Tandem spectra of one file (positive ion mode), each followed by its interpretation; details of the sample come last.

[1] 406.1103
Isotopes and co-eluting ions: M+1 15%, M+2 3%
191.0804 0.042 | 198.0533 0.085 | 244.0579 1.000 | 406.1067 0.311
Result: Likely formula C17H21NO9 ([M+Na]+, ion C17H21NNaO9+). tR 4.4 min. CE 60.
Peak assignments: 406.1067 C17H21NNaO9+ precursor; 244.0579 C11H11NNaO4+ loss of C6H10O5; 198.0533 C10H9NNaO2+

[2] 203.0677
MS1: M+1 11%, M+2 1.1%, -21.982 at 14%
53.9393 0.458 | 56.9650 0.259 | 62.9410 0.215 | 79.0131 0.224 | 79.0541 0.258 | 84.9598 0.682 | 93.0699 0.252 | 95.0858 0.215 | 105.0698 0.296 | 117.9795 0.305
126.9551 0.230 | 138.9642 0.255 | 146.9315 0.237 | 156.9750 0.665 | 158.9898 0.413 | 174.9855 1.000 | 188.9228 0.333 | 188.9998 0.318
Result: Fragments with one fitting formula: 105.0698 C8H9+, 95.0858 C7H11+, 93.0699 C7H9+, 79.0541 C6H7+. No confident formula. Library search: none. tR 4.4 min. CE 60.

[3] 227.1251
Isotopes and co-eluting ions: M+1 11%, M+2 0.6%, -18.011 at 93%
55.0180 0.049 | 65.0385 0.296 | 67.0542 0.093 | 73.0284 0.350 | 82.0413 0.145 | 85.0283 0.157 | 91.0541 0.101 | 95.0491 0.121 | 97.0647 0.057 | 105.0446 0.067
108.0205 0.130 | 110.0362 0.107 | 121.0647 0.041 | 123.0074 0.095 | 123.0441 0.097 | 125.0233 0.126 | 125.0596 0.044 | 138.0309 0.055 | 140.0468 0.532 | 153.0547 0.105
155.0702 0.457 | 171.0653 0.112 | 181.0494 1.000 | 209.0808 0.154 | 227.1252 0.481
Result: Tentative composition C10H20NaO4+. A better scan would help confirm this. tR 4.4 min. CE 60.

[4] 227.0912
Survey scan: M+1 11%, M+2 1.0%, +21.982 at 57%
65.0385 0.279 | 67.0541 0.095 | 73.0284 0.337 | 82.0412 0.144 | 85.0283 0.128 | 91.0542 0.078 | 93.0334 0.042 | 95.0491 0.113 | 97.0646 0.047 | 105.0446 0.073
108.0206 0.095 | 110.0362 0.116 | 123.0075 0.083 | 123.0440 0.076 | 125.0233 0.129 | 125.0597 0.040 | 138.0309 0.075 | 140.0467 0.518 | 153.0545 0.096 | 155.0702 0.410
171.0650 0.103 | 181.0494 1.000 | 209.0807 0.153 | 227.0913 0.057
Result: [M+H]+ of C11H14O5; best candidate, uncertain: COc1cc(C(=O)CCO)cc(OC)c1O. tR 4.4 min. CE 60.
Structure candidates for C11H14O5 [M+H]+, most likely first: COc1cc(C(=O)CCO)cc(OC)c1O, p=0.57; not listed, p=0.43
Peak assignments: 227.0913 C11H15O5+ precursor; 209.0807 C11H13O4+ loss of H2O; 181.0494 C9H9O4+ loss of C2H6O; 171.0650 C8H11O4+ loss of C3H4O; 155.0702 C8H11O3+ loss of C3H4O2; 153.0545 C8H9O3+ loss of C3H6O2; 140.0467 C7H8O3+•; 125.0597 C7H9O2+ loss of C4H6O3; 125.0233 C6H5O3+ loss of C5H10O2; 123.0440 C7H7O2+ loss of C4H8O3; 110.0362 C6H6O2+•; 97.0646 C6H9O+ loss of C5H6O4; 95.0491 C6H7O+ loss of C5H8O4; 93.0334 C6H5O+ loss of C5H10O4; 91.0542 C7H7+ loss of C4H8O5; 85.0283 C4H5O2+ loss of C7H10O3; 73.0284 C3H5O2+ loss of C8H10O3; 67.0541 C5H7+ loss of C6H8O5; 65.0385 C5H5+ loss of C6H10O5

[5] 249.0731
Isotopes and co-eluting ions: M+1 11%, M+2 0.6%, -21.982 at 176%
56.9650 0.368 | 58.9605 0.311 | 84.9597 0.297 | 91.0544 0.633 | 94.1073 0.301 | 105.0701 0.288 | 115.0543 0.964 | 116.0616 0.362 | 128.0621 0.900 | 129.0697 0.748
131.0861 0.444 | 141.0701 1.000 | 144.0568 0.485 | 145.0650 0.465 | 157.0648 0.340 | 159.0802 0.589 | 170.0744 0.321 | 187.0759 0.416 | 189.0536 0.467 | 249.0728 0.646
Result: Composition C11H14NaO5+; not identified further. This ion alone may not settle the call. tR 4.4 min. CE 60.
Peak assignments: 249.0728 C11H14NaO5+ precursor; 189.0536 C11H9O3+ loss of H5NaO2; 157.0648 C11H9O+ loss of H5NaO4; 145.0650 C10H9O+ loss of CH5NaO4; 144.0568 C10H8O+•; 131.0861 C10H11+ loss of CH3NaO5; 129.0697 C10H9+ loss of CH5NaO5; 128.0621 C10H8+•; 116.0616 C9H8+•; 115.0543 C9H7+ loss of C2H7NaO5; 105.0701 C8H9+ loss of C3H5NaO5; 91.0544 C7H7+ loss of C4H7NaO5

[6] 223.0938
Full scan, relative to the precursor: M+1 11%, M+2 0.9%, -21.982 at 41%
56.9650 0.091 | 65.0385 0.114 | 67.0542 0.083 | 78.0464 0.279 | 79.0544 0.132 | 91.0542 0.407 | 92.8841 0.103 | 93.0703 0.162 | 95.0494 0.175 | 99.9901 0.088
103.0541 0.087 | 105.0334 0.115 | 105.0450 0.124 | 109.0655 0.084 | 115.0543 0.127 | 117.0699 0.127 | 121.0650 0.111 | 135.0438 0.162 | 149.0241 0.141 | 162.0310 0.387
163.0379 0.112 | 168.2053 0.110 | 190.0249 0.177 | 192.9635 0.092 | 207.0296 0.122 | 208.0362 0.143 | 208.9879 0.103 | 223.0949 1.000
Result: Likely formula C10H16O4 ([M+Na]+, ion C10H16NaO4+). A better scan would help confirm this. tR 4.5 min. CE 60.
Peak assignments: 223.0949 C10H16NaO4+ precursor; 135.0438 C8H7O2+ loss of C2H9NaO2; 121.0650 C8H9O+ loss of C2H7NaO3; 117.0699 C9H9+ loss of CH7NaO4; 115.0543 C9H7+ loss of CH9NaO4; 109.0655 C7H9O+ loss of C3H7NaO3; 105.0334 C7H5O+ loss of C3H11NaO3; 103.0541 C8H7+ loss of C2H9NaO4; 95.0494 C6H7O+ loss of C4H9NaO3; 93.0703 C7H9+ loss of C3H7NaO4; 91.0542 C7H7+ loss of C3H9NaO4; 79.0544 C6H7+ loss of C4H9NaO4; 78.0464 C6H6+•; 67.0542 C5H7+ loss of C5H9NaO4; 65.0385 C5H5+ loss of C5H11NaO4

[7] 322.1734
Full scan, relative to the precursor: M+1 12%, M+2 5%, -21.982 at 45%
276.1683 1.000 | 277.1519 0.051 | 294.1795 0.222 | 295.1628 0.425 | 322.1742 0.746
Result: Likely formula C14H25N3O4 ([M+Na]+, ion C14H25N3NaO4+). tR 4.5 min. CE 60.
Peak assignments: 322.1742 C14H25N3NaO4+ precursor; 295.1628 C13H24N2NaO4+ loss of HCN; 294.1795 C13H25N3NaO3+ loss of CO; 277.1519 C13H22N2NaO3+ loss of CH3NO; 276.1683 C13H23N3NaO2+ loss of CH2O2

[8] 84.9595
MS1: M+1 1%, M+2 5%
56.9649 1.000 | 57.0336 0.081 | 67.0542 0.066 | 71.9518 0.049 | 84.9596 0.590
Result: Likely inorganic or metal-containing ion. tR 4.5 min. CE 60.

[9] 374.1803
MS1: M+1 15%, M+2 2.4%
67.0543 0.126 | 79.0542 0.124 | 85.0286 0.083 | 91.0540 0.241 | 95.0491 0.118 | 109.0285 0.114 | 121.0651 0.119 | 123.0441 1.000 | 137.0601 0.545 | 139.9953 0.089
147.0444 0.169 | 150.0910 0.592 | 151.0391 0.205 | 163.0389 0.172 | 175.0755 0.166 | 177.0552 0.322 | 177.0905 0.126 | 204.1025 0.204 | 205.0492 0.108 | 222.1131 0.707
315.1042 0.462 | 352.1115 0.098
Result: Fragments with one fitting formula: 150.0910 C9H12NO+, 123.0441 C7H7O2+, 121.0651 C8H9O+, 109.0285 C6H5O2+, 95.0491 C6H7O+, 91.0540 C7H7+, 85.0286 C4H5O2+, 79.0542 C6H7+, 67.0543 C5H7+. Possible markers: 91.0540 (benzyl or tropylium). No confident formula. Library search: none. tR 4.5 min. CE 60.

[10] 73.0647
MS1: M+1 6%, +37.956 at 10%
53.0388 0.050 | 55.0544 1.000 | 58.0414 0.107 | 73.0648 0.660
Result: Likely formula C4H8O ([M+H]+, ion C4H9O+). tR 4.5 min. CE 60.
Structure candidates for C4H8O [M+H]+, most likely first: Butanone, CCC(C)=O, p=0.30; 2-methylpropanal, CC(C)C=O, p=0.11; not listed, p=0.59
Peak assignments: 73.0648 C4H9O+ precursor; 55.0544 C4H7+ loss of H2O

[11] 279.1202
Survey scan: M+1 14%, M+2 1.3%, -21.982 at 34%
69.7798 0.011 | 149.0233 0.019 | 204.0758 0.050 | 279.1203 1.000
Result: Likely formula C13H20O5 ([M+Na]+, ion C13H20NaO5+). This ion alone may not settle the call. tR 4.6 min. CE 60.
Peak assignments: 279.1203 C13H20NaO5+ precursor; 204.0758 C10H13NaO3+•; 149.0233 C8H5O3+ loss of C5H15NaO2

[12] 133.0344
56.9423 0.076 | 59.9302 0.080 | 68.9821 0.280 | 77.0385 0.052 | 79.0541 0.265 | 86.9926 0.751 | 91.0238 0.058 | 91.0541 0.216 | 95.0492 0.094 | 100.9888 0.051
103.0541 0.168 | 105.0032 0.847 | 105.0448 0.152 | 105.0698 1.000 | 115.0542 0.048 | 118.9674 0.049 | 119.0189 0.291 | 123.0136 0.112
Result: Probably not a sample metabolite as such: magnesium adduct ion, MgC3H9O4+. The spectrum may be mixed. tR 4.6 min. CE 60.

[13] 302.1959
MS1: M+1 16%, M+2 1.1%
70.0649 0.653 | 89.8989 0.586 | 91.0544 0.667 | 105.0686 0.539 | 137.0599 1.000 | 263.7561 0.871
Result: Tentative composition C15H28NO5+. tR 4.6 min. CE 60.
Peak assignments: 137.0599 C8H9O2+ loss of C7H19NO3; 91.0544 C7H7+; 70.0649 C4H8N+

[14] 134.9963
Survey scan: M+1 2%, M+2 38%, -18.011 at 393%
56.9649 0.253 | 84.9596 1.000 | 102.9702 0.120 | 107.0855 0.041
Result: Probably not a sample metabolite as such: calcium adduct ion, CaC2H7O4+. tR 4.7 min. CE 60.

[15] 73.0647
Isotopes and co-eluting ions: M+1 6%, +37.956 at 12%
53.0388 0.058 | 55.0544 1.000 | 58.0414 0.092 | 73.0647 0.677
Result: Likely formula C4H8O ([M+H]+, ion C4H9O+). tR 4.7 min. CE 60.
Structure candidates for C4H8O [M+H]+, most likely first: Butanone, CCC(C)=O, p=0.30; 2-methylpropanal, CC(C)C=O, p=0.11; not listed, p=0.59
Peak assignments: 73.0647 C4H9O+ precursor; 55.0544 C4H7+ loss of H2O

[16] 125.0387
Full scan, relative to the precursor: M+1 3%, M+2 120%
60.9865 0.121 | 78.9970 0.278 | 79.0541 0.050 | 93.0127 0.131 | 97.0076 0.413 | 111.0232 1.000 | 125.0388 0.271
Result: Probably not a sample metabolite as such: aluminium adduct ion, AlC2H10O4+. tR 4.7 min. CE 60.

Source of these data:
Source: Quercus ilex
MS platform: Thermo Q Exactive Orbitrap
Study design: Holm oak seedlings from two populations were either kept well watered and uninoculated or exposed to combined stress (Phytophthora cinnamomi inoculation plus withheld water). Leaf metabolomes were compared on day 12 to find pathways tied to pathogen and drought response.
Time: day 12
Material: leaf
Treatment: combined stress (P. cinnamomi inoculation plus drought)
Method: positive mode
Sample: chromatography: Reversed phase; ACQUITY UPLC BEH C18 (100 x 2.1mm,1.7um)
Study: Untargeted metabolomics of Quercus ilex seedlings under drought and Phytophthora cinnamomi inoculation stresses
